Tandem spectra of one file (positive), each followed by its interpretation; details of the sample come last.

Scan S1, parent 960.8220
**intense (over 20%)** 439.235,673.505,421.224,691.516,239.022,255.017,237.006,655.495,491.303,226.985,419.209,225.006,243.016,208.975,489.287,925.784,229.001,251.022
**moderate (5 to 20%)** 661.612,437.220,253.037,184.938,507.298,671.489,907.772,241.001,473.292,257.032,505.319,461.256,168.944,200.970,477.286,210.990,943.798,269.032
Tentative composition C57H111NNaO8+. Another ion of the same compound would help confirm this. Eluted at 1749 s.

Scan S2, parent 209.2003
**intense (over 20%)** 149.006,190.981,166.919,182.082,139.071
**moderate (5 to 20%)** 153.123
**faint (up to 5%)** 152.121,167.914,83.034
Tentative composition C13H25N2+. This scan alone may not settle the call. Much of the strong signal is not assigned to this ion. Eluted at 1770 s.

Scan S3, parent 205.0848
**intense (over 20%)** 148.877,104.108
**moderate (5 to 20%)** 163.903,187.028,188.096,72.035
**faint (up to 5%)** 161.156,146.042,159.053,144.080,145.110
Tentative composition C12H13O3+. This scan alone may not settle the call. Much of the strong signal is not assigned to this ion. Eluted at 1757 s.

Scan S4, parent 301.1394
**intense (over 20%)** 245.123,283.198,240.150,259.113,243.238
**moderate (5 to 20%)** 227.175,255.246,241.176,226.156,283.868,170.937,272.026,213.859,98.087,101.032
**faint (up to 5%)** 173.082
Ion formula C16H22NaO4+; adduct and structure open. This scan alone may not settle the call. Eluted at 1743 s.

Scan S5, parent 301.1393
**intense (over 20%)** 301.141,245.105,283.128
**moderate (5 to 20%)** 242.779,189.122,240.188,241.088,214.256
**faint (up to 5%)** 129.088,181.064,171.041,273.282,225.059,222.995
Ion formula C16H22NaO4+; adduct and structure open. Another ion of the same compound would help confirm this. Eluted at 1773 s.

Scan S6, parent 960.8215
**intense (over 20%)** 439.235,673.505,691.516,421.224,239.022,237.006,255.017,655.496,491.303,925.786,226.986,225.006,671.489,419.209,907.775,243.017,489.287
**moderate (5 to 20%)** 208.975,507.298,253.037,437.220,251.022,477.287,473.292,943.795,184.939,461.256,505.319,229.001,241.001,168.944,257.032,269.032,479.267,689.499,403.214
Mass differences fit NH3 to 943.795, H2O + NH3 to 925.786. Eluted at 1738 s.

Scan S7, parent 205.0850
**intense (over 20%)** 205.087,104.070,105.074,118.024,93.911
Tentative composition C12H13O3+. This scan alone may not settle the call. Eluted at 1746 s.

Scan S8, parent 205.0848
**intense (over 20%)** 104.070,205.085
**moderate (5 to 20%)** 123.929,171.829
Tentative composition C12H13O3+. This scan alone may not settle the call. Eluted at 1756 s.

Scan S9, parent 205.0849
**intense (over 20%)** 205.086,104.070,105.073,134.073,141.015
Tentative composition C12H13O3+. This scan alone may not settle the call. Eluted at 1737 s.

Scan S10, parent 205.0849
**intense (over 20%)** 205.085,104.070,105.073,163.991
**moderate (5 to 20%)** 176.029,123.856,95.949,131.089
Tentative composition C12H13O3+. This scan alone may not settle the call. Eluted at 1766 s.

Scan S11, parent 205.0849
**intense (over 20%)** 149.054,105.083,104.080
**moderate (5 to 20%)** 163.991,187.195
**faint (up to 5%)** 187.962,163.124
Tentative composition C12H13O3+. This scan alone may not settle the call. Much of the strong signal is not assigned to this ion. Eluted at 1767 s.

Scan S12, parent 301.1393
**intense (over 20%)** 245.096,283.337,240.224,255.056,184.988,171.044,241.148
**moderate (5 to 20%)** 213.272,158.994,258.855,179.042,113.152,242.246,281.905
Tentative composition C16H22NaO4+. This scan alone may not settle the call. Eluted at 1763 s.

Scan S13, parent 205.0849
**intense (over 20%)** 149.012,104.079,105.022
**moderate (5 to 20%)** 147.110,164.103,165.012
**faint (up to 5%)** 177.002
Tentative composition C12H13O3+. This scan alone may not settle the call. Much of the strong signal is not assigned to this ion. Eluted at 1738 s.

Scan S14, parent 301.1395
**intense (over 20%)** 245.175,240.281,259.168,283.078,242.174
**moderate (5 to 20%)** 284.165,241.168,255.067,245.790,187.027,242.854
Tentative composition C16H22NaO4+. This scan alone may not settle the call. Eluted at 1753 s.

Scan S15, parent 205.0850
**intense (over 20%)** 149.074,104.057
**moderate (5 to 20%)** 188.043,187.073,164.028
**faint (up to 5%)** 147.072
Ion formula C12H13O3+; adduct and structure open. This scan alone may not settle the call. Much of the strong signal is not assigned to this ion. Eluted at 1747 s.

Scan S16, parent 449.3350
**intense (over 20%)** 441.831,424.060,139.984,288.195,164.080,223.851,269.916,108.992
Tentative composition C26H45N2O4+. This scan alone may not settle the call. Eluted at 1770 s.

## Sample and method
MS platform: LTQ Velos ETD
Run type: blank
Method: LC-MS/MS lipidomics, positive mode
Data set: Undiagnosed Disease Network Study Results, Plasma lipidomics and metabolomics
